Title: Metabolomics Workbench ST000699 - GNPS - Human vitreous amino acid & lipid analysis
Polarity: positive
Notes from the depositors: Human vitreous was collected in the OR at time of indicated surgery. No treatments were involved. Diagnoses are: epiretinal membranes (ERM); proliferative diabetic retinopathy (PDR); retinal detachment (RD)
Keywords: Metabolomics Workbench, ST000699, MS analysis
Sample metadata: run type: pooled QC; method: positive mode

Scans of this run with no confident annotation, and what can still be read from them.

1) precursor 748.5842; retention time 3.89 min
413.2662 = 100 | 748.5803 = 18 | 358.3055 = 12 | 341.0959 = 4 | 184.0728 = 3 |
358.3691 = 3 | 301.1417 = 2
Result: Tentative formulas, best first: C41H83NO8P+, score 0.78. If right, neutral C41H82NO8P, [M+H]+. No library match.

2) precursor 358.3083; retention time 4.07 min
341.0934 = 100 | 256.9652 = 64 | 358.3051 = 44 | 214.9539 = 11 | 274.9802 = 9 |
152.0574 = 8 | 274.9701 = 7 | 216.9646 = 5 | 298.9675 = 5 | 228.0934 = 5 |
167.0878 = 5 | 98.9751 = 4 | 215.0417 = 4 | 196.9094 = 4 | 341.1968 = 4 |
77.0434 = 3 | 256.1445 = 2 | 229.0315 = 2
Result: The ion is C22H41NNaO+. This ion alone may not settle the call. Much of the strong signal is not assigned to this ion.

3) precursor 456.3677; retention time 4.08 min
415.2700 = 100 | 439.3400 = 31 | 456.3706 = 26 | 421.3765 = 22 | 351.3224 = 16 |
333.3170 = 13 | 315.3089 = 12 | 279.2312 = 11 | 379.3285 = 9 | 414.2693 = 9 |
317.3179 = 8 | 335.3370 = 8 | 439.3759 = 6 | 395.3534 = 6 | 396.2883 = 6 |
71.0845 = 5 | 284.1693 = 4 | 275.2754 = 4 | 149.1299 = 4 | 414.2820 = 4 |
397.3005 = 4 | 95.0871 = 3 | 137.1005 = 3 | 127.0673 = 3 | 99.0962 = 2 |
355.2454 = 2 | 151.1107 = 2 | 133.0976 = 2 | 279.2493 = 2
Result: The ion is C26H50NO5+. This scan alone may not settle the call. Much of the strong signal is not assigned to this ion.

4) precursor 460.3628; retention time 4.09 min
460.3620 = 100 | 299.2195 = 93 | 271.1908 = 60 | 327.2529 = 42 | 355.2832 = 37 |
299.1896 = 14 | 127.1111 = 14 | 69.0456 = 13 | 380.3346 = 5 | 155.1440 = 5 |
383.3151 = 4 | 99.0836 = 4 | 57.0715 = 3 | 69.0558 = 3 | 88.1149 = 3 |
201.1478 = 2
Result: The ion is C25H50NO6+. Class: Glycerolipids.
Assigned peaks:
- 127.1111 C8H15O+
- 155.1440 C10H19O+
- 271.1908 C15H27O4+
- 327.2529 C19H35O4+
- 355.2832 C21H39O4+
- 460.3620 C25H50NO6+ (precursor)

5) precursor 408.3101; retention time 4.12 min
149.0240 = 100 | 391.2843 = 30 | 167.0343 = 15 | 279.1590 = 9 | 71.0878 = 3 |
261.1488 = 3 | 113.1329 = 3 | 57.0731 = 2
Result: Likely formula C24H38O4 ([M+NH4]+, ion C24H42NO4+). Class: Benzene and substituted derivatives.
Candidates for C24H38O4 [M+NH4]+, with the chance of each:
- 0.30 Bis(2-ethylhexyl) terephthalate, CCCCC(CC)COC(=O)c1ccc(C(=O)OCC(CC)CCCC)cc1
- 0.09 bis(2-ethylhexyl) benzene-1,3-dicarboxylate, CCCCC(CC)COC(=O)c1cccc(C(=O)OCC(CC)CCCC)c1
- 0.06 dioctyl benzene-1,4-dicarboxylate, CCCCCCCCOC(=O)c1ccc(C(=O)OCCCCCCCC)cc1
- 0.04 bis(6-methylheptyl) benzene-1,3-dicarboxylate, CC(C)CCCCCOC(=O)c1cccc(C(=O)OCCCCCC(C)C)c1
- 0.04 dioctyl benzene-1,3-dicarboxylate, CCCCCCCCOC(=O)c1cccc(C(=O)OCCCCCCCC)c1
- 0.47 none of these
Assigned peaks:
- 149.0240 C8H5O3+
- 167.0343 C8H7O4+
- 279.1590 C16H23O4+
- 391.2843 C24H39O4+ (loss of NH3)

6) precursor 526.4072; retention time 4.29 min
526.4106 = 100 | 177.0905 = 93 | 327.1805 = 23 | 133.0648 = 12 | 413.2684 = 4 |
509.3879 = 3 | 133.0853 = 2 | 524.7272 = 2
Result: Tentative formulas, best first: C30H56NO6+, score 0.29. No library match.

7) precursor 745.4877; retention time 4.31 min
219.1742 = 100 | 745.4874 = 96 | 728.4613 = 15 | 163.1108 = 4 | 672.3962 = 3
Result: Tentatively CC(C)(C)c1cc(Cn2c(=O)n(Cc3cc(C(C)(C)C)c(O)c(C(C)(C)C)c3)c(=O)n(Cc3cc(C(C)(C)C)c(O)c(C(C)(C)C)c3)c2=O)ccc1O (C44H61N3O6, [M+NH4]+). Class: Benzene and substituted derivatives.
Candidates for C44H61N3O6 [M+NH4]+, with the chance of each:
- 0.67 CC(C)(C)c1cc(Cn2c(=O)n(Cc3cc(C(C)(C)C)c(O)c(C(C)(C)C)c3)c(=O)n(Cc3cc(C(C)(C)C)c(O)c(C(C)(C)C)c3)c2=O)ccc1O
- 0.33 none of these
Assigned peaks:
- 219.1742 C15H23O+
- 728.4613 C44H62N3O6+ (loss of NH3)
- 745.4874 C44H65N4O6+ (precursor)

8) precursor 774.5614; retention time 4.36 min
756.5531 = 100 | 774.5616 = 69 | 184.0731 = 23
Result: Probably PC 34:2;O, C42H80NO9P, as [M+H]+.
Assigned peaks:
- 184.0731 C5H15NO4P+
- 756.5531 C42H79NO8P+ (loss of H2O)
- 774.5616 C42H81NO9P+ (precursor)

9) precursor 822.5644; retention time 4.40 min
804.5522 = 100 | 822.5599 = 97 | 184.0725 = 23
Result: Probably PC 38:6;O, C46H80NO9P, as [M+H]+.
Assigned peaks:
- 184.0725 C5H15NO4P+
- 804.5522 C46H79NO8P+ (loss of H2O)
- 822.5599 C46H81NO9P+ (precursor)

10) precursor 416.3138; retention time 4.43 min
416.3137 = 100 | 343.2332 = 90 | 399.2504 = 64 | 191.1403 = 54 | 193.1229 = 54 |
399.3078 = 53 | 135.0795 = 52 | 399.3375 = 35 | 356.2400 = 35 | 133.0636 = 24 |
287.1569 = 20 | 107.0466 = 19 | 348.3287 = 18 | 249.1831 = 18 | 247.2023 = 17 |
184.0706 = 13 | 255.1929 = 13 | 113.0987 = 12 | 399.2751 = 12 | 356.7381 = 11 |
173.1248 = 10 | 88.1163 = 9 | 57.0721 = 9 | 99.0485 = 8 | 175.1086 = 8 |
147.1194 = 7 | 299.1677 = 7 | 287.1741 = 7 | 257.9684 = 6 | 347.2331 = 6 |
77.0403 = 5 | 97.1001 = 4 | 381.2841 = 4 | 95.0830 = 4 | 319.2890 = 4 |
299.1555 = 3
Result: Ion formula probably C26H42NO3+. This scan alone may not settle the call. Much of the strong signal is not assigned to this ion.

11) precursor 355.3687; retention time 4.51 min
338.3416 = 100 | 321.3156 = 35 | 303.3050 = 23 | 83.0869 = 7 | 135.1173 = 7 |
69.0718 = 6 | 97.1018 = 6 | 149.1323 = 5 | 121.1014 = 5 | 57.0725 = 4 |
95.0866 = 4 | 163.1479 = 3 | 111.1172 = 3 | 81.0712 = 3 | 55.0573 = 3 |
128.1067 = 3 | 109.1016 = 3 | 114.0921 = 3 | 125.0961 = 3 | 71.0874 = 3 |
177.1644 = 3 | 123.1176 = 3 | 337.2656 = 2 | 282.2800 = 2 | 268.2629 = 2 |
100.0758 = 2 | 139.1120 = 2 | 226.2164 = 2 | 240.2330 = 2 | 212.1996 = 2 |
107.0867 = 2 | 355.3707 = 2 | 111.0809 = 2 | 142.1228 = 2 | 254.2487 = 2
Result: Ion formula probably C22H47N2O+.
Assigned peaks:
- 97.1018 C7H13+
- 121.1014 C9H13+
- 135.1173 C10H15+
- 149.1323 C11H17+
- 338.3416 C22H44NO+ (loss of NH3)
- 355.3707 C22H47N2O+ (precursor)

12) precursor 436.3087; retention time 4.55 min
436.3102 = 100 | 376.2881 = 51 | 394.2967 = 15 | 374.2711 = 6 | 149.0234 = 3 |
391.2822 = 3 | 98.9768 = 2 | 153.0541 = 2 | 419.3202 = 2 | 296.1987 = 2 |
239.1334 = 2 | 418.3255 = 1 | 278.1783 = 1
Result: Losses from the precursor: C2H4O2 to 376.2881. Tentative formulas, best first: C22H46NO5S+, score 0.44. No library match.

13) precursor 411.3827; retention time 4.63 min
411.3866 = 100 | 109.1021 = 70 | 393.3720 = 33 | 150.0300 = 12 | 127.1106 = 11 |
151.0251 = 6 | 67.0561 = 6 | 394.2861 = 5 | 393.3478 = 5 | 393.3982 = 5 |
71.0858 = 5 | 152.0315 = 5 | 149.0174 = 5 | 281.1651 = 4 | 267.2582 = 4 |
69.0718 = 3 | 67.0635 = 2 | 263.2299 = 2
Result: Ion formula probably C26H51O3+. This scan alone may not settle the call.
Assigned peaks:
- 71.0858 C5H11+
- 109.1021 C8H13+
- 393.3720 C26H49O2+ (loss of H2O)
- 411.3866 C26H51O3+ (precursor)

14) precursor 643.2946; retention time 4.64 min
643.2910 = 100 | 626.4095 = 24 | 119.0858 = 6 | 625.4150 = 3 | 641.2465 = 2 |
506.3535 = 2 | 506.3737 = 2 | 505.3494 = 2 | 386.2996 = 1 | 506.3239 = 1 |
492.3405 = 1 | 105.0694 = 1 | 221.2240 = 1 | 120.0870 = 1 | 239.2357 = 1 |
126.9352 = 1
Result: Ion formula probably C33H50NaO7P2+. This ion alone may not settle the call.

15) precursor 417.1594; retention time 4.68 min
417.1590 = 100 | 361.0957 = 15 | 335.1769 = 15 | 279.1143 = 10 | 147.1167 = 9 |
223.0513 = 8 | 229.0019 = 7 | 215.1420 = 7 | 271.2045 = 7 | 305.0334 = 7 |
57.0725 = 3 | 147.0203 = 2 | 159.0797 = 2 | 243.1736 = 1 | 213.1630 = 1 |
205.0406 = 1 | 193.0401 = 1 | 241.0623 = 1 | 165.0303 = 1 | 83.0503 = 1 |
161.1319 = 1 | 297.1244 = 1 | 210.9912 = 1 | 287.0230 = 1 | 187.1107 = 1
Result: Tentatively CC(C)(C)c1ccc(OP2OCC3(COP(O)OC3)CO2)c(C(C)(C)C)c1 (C19H30O6P2, [M+H]+). Class: Benzene and substituted derivatives.
Candidates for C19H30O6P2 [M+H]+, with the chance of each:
- 0.58 CC(C)(C)c1ccc(OP2OCC3(COP(O)OC3)CO2)c(C(C)(C)C)c1
- 0.42 none of these
Assigned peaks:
- 83.0503 C5H7O+
- 147.0203 C5H8O3P+
- 147.1167 C11H15+
- 159.0797 C11H11O+
- 161.1319 C12H17+
- 210.9912 C5H9O5P2+
- 213.1630 C16H21+
- 215.1420 C15H19O+
- 229.0019 C5H11O6P2+
- 243.1736 C17H23O+
- 287.0230 C11H13O5P2+
- 305.0334 C11H15O6P2+
- 335.1769 C19H28O3P+ (loss of H3O3P)
- 361.0957 C15H23O6P2+ (loss of C4H8)
- 417.1590 C19H31O6P2+ (precursor)
